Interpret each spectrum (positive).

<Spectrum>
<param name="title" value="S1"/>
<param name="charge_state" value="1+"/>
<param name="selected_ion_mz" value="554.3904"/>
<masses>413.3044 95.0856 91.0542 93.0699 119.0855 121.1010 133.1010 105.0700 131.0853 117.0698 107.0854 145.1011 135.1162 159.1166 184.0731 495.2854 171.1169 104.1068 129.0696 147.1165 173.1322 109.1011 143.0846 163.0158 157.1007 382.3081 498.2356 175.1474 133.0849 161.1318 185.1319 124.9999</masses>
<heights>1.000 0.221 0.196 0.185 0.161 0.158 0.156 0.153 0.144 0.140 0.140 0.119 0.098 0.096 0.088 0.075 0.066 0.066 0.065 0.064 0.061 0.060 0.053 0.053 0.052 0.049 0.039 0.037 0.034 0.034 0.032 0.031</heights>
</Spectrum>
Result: By mass alone: 173.1322 C13H17+, 171.1169 C13H15+, 159.1166 C12H15+, 157.1007 C12H13+, 147.1165 C11H15+, 145.1011 C11H13+, 143.0846 C11H11+, 135.1162 C10H15+, 133.1010 C10H13+, 131.0853 C10H11+, 129.0696 C10H9+, 121.1010 C9H13+, 119.0855 C9H11+, 117.0698 C9H9+, 109.1011 C8H13+, 107.0854 C8H11+, 105.0700 C8H9+, 104.1068 C5H14NO+, 95.0856 C7H11+, 93.0699 C7H9+, 91.0542 C7H7+. Commonly read as 91.0542 (benzyl or tropylium), though other structures fit. RT = 17.9 min

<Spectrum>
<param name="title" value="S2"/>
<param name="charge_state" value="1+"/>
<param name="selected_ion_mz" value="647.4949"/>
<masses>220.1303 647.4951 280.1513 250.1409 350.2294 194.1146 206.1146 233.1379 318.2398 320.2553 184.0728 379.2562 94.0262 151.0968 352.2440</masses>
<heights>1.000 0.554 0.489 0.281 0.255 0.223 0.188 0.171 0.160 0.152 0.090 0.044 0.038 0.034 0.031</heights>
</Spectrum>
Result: Ion C36H68N2NaO6+, likely [M+Na]+ of C36H68N2O6; structure open. (p = 0.76). RT = 18.3 min.
Peak assignments: m/z 194.1146 C9H17NNaO2+; m/z 206.1146 C10H17NNaO2+; m/z 220.1303 C11H19NNaO2+; m/z 233.1379 C11H21O5+; m/z 250.1409 C12H21NNaO3+; m/z 280.1513 C13H23NNaO4+; m/z 318.2398 C18H33NNaO2+; m/z 320.2553 C18H35NNaO2+; m/z 350.2294 C18H33NNaO4+; m/z 379.2562 C19H36N2NaO4+; m/z 647.4951 C36H68N2NaO6+ precursor

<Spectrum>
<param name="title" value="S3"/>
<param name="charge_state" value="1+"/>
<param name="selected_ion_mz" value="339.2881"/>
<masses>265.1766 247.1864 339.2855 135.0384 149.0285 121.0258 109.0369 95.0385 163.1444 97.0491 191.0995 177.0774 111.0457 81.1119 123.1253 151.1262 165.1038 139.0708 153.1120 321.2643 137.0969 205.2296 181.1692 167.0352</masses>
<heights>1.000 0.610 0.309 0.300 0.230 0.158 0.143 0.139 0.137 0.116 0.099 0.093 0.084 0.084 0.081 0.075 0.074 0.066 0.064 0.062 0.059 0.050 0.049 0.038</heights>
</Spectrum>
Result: Ion formula C21H39O3+; adduct and structure open. A better scan would help confirm this. Some main peaks are unassigned, so the spectrum may be mixed. RT = 18.7 min

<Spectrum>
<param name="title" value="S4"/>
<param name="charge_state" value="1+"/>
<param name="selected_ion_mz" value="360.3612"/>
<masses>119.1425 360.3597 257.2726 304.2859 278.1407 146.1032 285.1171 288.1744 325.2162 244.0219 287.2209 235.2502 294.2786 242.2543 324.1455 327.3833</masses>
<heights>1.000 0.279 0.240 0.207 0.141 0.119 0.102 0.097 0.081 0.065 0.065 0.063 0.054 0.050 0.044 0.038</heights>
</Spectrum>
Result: Ion formula C25H46N+; adduct and structure open. A better scan would help confirm this. Some main peaks are unassigned, so the spectrum may be mixed. RT = 18.7 min

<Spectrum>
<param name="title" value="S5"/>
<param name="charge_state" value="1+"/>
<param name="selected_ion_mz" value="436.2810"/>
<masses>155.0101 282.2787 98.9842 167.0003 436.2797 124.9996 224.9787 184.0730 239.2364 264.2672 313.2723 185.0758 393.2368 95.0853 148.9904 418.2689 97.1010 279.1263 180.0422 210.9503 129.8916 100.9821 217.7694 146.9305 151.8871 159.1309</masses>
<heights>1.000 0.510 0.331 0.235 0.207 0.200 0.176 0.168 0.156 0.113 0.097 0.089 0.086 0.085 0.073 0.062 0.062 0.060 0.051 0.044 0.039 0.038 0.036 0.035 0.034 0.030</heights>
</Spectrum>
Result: Tentatively the lipid LPE O-16:2 (C21H42NO6P, [M+H]+). (p = 0.66). RT = 18.8 min.
Peak assignments: m/z 95.0853 C7H11+; m/z 97.1010 C7H13+; m/z 98.9842 H4O4P+; m/z 124.9996 C2H6O4P+; m/z 155.0101 C3H8O5P+; m/z 180.0422 C5H11NO4P+; m/z 184.0730 C5H15NO4P+; m/z 239.2364 C16H31O+; m/z 264.2672 C18H34N+; m/z 282.2787 C18H36NO+; m/z 313.2723 C19H37O3+; m/z 436.2797 C21H43NO6P+ precursor

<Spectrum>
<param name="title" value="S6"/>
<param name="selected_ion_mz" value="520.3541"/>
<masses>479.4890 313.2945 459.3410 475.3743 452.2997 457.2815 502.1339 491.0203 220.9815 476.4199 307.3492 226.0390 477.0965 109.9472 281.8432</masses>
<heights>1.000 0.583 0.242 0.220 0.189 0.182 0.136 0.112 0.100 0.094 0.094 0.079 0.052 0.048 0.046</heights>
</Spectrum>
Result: Tentative composition C30H51NO4P+. A better scan would help confirm this. RT = 18.9 min

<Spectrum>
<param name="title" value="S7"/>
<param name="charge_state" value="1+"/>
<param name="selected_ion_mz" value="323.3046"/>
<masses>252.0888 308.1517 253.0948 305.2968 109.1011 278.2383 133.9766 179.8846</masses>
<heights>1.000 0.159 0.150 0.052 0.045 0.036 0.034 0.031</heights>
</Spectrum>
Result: Ion formula C20H39N2O+; adduct and structure open. A better scan would help confirm this. RT = 19.2 min

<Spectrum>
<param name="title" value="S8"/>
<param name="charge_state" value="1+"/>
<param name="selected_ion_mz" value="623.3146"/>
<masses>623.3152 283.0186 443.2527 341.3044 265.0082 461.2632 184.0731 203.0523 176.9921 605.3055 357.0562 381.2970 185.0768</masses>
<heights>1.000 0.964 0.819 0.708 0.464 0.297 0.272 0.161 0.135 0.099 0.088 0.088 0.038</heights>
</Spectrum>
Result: Probably LPI 18:0, C27H53O12P, as [M+Na]+. (p = 0.74). RT = 19.4 min.
Peak assignments: m/z 176.9921 C3H7NaO5P+; m/z 184.0731 C9H12O4+•; m/z 203.0523 C6H12NaO6+; m/z 265.0082 C6H11NaO8P+; m/z 283.0186 C6H13NaO9P+; m/z 341.3044 C21H41O3+; m/z 381.2970 C21H42NaO4+; m/z 443.2527 C21H41NaO6P+; m/z 461.2632 C21H43NaO7P+; m/z 605.3055 C27H51NaO11P+ loss of H2O; m/z 623.3152 C27H53NaO12P+ precursor

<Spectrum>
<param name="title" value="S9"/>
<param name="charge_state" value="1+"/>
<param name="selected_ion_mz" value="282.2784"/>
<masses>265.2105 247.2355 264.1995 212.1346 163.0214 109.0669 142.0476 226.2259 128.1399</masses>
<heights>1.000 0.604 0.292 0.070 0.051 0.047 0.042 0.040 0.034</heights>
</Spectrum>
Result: Tentative composition C18H36NO+. A better scan would help confirm this. Some main peaks are unassigned, so the spectrum may be mixed. RT = 19.7 min

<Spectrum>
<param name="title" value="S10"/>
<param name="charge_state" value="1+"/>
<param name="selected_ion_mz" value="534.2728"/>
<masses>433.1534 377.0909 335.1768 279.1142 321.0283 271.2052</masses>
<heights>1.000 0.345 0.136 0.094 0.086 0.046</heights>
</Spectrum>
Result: Tentative composition C34H36N3O3+. A better scan would help confirm this. (p = 0.74). RT = 19.8 min.
Peak assignments: m/z 271.2052 C19H27O+; m/z 335.1768 C21H23N2O2+; m/z 377.0909 C24H13N2O3+; m/z 433.1534 C28H21N2O3+

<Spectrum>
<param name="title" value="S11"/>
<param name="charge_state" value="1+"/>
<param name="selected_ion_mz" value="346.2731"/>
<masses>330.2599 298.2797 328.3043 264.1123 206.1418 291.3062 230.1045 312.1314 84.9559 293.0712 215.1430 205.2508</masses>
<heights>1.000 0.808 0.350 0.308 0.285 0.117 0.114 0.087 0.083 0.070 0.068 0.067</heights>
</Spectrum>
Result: Tentative composition C22H36NO2+. A better scan would help confirm this. Some main peaks are unassigned, so the spectrum may be mixed. RT = 19.8 min

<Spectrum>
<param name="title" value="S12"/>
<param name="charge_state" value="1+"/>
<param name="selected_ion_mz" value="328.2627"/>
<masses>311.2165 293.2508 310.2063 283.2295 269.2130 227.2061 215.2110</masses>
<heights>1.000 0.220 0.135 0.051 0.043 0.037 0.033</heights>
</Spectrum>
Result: Tentative composition C22H34NO+. A better scan would help confirm this. Some main peaks are unassigned, so the spectrum may be mixed. RT = 20.0 min

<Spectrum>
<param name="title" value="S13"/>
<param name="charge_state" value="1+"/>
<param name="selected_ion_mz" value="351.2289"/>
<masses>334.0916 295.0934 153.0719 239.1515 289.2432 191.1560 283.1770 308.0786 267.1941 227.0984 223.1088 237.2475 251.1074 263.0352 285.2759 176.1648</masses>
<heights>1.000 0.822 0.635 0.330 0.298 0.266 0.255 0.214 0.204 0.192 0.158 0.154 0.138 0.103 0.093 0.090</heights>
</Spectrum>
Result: Tentative composition C22H32NaO2+. Another ion of the same compound would help confirm this. RT = 20.0 min

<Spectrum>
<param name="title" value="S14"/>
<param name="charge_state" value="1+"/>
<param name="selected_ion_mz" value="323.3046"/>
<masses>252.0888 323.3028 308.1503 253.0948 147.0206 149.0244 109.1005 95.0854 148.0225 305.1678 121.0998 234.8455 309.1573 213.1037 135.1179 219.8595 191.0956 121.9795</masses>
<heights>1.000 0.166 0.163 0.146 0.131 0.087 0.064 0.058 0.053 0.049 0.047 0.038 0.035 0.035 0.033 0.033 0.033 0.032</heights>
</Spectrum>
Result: Tentative composition C20H39N2O+. A better scan would help confirm this. RT = 20.2 min

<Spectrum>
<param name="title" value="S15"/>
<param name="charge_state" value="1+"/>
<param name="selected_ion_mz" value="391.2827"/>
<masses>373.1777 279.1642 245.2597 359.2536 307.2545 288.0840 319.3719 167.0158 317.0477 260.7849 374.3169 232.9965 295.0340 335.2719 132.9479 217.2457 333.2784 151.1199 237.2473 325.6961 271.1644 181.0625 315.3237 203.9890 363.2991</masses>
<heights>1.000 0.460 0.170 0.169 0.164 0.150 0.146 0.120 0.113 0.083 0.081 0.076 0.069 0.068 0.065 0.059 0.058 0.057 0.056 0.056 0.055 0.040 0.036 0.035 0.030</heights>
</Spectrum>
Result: Tentative composition C24H39O4+. Some main peaks are unassigned, so the spectrum may be mixed. RT = 20.2 min

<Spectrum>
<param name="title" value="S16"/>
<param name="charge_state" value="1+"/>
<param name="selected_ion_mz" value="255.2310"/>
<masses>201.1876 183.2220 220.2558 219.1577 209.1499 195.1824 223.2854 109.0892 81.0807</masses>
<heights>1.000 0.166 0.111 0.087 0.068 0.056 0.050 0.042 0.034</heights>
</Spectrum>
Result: Tentative composition C16H31O2+. A better scan would help confirm this. Some main peaks are unassigned, so the spectrum may be mixed. RT = 20.3 min

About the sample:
Species: Mus musculus
Instrument: LTQ Orbitrap Velos
Study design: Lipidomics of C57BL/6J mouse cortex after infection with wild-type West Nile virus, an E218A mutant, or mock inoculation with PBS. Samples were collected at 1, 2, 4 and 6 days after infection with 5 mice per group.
Strain: C57BL/6J
Method: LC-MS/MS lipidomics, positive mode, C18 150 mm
Material: brain cortex
Time: 2 days
Treatment: West Nile virus E218A mutant
Extract: MPLEx chloroform/methanol, lipid phase
Study: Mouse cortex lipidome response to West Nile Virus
